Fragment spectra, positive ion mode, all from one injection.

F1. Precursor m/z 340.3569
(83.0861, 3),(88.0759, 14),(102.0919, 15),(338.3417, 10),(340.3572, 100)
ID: Ion C22H46NO+, likely [M+H]+ of C22H45NO; structure open. Confidence 0.89. RT = 20.1 min.
Candidates for C22H45NO [M+H]+, with the chance of each: 4-octadecylmorpholine, CCCCCCCCCCCCCCCCCCN1CCOCC1 40%; Docosanamide, CCCCCCCCCCCCCCCCCCCCCC(N)=O 29%; 4-(16-methylheptadecyl)morpholine, CC(C)CCCCCCCCCCCCCCCN1CCOCC1 6%; N-octadecylbutanamide, CCCCCCCCCCCCCCCCCCNC(=O)CCC 3%; not listed 22%

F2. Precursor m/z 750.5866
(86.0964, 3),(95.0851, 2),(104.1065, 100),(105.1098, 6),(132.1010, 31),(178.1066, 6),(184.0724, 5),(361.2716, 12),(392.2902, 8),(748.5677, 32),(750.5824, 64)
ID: Assigned ions: 132.1010 C6H14NO2+, 104.1065 C5H14NO+. Ion C44H80NO8+, likely [M+H]+ of C44H79NO8; structure open. Likely class: Glycerolipids. Confidence 0.85. RT = 21.3 min

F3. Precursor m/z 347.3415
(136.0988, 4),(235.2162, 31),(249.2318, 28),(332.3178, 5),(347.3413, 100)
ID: Tentative composition C23H43N2+. A better scan would help confirm this. Confidence 0.69. RT = 20.6 min

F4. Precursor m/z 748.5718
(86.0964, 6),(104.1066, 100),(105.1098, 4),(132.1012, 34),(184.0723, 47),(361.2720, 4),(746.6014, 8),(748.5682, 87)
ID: Fragments with one fitting formula: 104.1066 C5H14NO+, 86.0964 C5H12N+. RT = 21.2 min

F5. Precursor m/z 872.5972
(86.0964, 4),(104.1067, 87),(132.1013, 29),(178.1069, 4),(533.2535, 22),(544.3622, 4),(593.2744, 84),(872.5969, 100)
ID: Peaks explained: 533.2535 C32H37O7+, 178.1069 C7H16NO4+, 132.1013 C6H14NO2+, 104.1067 C5H14NO+. Tentative composition C54H82NO8+. RT = 20.5 min

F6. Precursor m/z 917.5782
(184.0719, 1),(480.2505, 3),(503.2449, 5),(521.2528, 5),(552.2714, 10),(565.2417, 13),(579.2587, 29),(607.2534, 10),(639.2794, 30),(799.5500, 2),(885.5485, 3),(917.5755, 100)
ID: Ion C56H77N4O7+, likely [M+H]+ of C56H76N4O7; structure open. A better scan would help confirm this. Confidence 0.74. RT = 20.3 min.
Candidates for C56H76N4O7 [M+H]+, with the chance of each: C=Cc1c(C)c2cc3nc(c4c5nc(cc6[nH]c(cc1[nH]2)c(C)c6CC)C(C)=C5C(=O)OC4(OC)C(=O)OC)C(CCC(=O)OCC=C(C)CCCC(C)CCCC(C)CCCC(C)C)C3C 29%; C=Cc1c2[nH]c(c1C)C=C1N=C(C(=C(O)C(=O)OC)C3=NC(=CC4=NC(=C2)C(C)=C4CC)C(C)=C3C(=O)OC)C(CCC(=O)OCC=C(C)CCCC(C)CCCC(C)CCCC(C)C)C1C 20%; not listed 51%

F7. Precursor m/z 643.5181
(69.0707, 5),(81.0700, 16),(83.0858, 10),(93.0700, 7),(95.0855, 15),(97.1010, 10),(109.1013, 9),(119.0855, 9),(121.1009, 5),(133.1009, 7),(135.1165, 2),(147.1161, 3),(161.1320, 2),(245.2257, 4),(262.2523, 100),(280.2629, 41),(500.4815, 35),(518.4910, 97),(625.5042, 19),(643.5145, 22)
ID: Ion C36H72N2O5P+, likely [M+H]+ of C36H71N2O5P; structure open. Confidence 0.73. RT = 19.4 min.
Candidates for C36H71N2O5P [M+H]+, with the chance of each: CCCCCCCCCC=CCCC=CC(O)C(COP(=O)(O)CCN)NC(=O)CCCCCCCCCCCCCCC 57%; not listed 43%

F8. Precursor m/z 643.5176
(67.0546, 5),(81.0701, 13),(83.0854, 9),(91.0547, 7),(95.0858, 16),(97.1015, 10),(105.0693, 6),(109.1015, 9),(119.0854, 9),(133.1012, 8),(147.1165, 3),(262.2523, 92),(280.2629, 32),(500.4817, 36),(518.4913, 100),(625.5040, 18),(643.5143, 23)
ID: Main product ions: 625.5040 C36H70N2O4P+, 518.4913 C34H64NO2+, 500.4817 C34H62NO+, 280.2629 C18H34NO+, 262.2523 C18H32N+, 95.0858 C7H11+. Ion C36H72N2O5P+, likely [M+H]+ of C36H71N2O5P; structure open. Confidence 0.73. RT = 19.9 min.
Candidates for C36H71N2O5P [M+H]+, with the chance of each: CCCCCCCCCC=CCCC=CC(O)C(COP(=O)(O)CCN)NC(=O)CCCCCCCCCCCCCCC 57%; not listed 43%

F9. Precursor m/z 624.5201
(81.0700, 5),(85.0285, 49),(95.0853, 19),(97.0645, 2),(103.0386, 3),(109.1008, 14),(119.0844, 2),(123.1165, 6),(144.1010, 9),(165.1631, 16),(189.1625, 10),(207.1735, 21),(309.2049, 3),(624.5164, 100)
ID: Fragments with one fitting formula: 165.1631 C12H21+, 123.1165 C9H15+, 109.1008 C8H13+, 95.0853 C7H11+, 85.0285 C4H5O2+. Ranked ion formulas (unconfirmed): C37H70NO6+ 0.78. RT = 20.4 min

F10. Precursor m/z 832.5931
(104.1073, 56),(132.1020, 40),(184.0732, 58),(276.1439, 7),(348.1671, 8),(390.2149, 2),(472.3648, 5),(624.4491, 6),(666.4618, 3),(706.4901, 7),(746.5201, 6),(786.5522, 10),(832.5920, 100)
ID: Neutral losses: C2H6O to 786.5522. Fragments with one fitting formula: 104.1073 C5H14NO+. RT = 20.1 min

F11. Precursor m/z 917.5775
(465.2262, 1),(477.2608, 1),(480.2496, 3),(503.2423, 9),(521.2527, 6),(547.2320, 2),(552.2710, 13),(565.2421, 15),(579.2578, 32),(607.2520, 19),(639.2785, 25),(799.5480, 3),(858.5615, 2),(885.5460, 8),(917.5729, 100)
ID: Ion C56H77N4O7+, likely [M+H]+ of C56H76N4O7; structure open. A better scan would help confirm this. Confidence 0.74. RT = 21.1 min.
Candidates for C56H76N4O7 [M+H]+, with the chance of each: C=Cc1c(C)c2cc3nc(c4c5nc(cc6[nH]c(cc1[nH]2)c(C)c6CC)C(C)=C5C(=O)OC4(OC)C(=O)OC)C(CCC(=O)OCC=C(C)CCCC(C)CCCC(C)CCCC(C)C)C3C 29%; C=Cc1c2[nH]c(c1C)C=C1N=C(C(=C(O)C(=O)OC)C3=NC(=CC4=NC(=C2)C(C)=C4CC)C(C)=C3C(=O)OC)C(CCC(=O)OCC=C(C)CCCC(C)CCCC(C)CCCC(C)C)C1C 20%; not listed 51%

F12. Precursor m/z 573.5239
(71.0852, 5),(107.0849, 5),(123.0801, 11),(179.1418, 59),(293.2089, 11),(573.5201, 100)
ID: Fragments with one fitting formula: 107.0849 C8H11+, 71.0852 C5H11+. RT = 20.7 min

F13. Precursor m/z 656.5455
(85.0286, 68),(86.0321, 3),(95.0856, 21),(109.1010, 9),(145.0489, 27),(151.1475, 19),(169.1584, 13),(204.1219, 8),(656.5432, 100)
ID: Fragments with one fitting formula: 151.1475 C11H19+, 109.1010 C8H13+, 95.0856 C7H11+, 85.0286 C4H5O2+. RT = 20.4 min

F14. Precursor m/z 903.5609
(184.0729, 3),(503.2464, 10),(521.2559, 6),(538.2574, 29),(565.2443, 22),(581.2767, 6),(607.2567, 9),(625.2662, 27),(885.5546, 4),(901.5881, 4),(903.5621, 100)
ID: Neutral losses: H2O to 885.5546. Main product ions: 625.2662 C35H37N4O7+, 565.2443 C33H33N4O5+, 503.2464 C32H31N4O2+. Tentatively C=Cc1c(C)c2cc3nc(c4c5nc(cc6[nH]c(cc1[nH]2)c(C)c6CC)C(C)=C5C(=O)OC4(O)C(=O)OC)C(CCC(=O)OCC=C(C)CCCC(C)CCCC(C)CCCC(C)C)C3C or a related isomer (C55H74N4O7, [M+H]+). Confidence 0.60. RT = 20.0 min.
Candidates for C55H74N4O7 [M+H]+, with the chance of each: C=Cc1c(C)c2cc3nc(c4c5nc(cc6[nH]c(cc1[nH]2)c(C)c6CC)C(C)=C5C(=O)OC4(O)C(=O)OC)C(CCC(=O)OCC=C(C)CCCC(C)CCCC(C)CCCC(C)C)C3C 60%; not listed 40%

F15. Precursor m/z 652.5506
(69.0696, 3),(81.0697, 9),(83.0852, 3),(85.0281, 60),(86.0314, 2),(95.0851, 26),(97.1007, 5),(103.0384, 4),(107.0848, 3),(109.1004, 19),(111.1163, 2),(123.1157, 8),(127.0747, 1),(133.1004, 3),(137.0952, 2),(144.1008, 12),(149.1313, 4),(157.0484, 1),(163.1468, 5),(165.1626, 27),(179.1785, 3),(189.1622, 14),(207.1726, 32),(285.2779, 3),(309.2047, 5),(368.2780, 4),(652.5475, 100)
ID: Ion C39H74NO6+, likely [M]+ of C39H74NO6; structure open. A better scan would help confirm this. Confidence 0.75. RT = 21.3 min

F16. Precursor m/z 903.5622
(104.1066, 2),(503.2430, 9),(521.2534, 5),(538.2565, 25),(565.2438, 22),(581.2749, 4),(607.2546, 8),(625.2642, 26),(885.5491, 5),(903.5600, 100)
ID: Neutral losses: H2O to 885.5491. Fragment formulas: 625.2642 C35H37N4O7+, 565.2438 C33H33N4O5+. Tentatively C=Cc1c(C)c2cc3nc(c4c5nc(cc6[nH]c(cc1[nH]2)c(C)c6CC)C(C)=C5C(=O)OC4(O)C(=O)OC)C(CCC(=O)OCC=C(C)CCCC(C)CCCC(C)CCCC(C)C)C3C or a related isomer (C55H74N4O7, [M+H]+). Confidence 0.60. RT = 19.5 min.
Candidates for C55H74N4O7 [M+H]+, with the chance of each: C=Cc1c(C)c2cc3nc(c4c5nc(cc6[nH]c(cc1[nH]2)c(C)c6CC)C(C)=C5C(=O)OC4(O)C(=O)OC)C(CCC(=O)OCC=C(C)CCCC(C)CCCC(C)CCCC(C)C)C3C 60%; not listed 40%

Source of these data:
Source: Orbicella faveolata
Instrument: impact II
Preparation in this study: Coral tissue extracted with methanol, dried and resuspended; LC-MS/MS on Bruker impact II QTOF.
Sample metadata: material: coral tissue extract; time: Summer; setting: Looe; health: healthy (SCTLD absent)
Data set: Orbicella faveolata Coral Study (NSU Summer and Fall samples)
